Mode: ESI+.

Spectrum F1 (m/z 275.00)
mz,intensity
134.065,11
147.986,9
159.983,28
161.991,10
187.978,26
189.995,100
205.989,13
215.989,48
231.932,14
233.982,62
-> Likely inorganic or metal-containing ion. (p = 0.80). Retention time: 365 s.

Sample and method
Instrument: ABI Sciex 5600 TripleTOF
Run type: standard
Sample: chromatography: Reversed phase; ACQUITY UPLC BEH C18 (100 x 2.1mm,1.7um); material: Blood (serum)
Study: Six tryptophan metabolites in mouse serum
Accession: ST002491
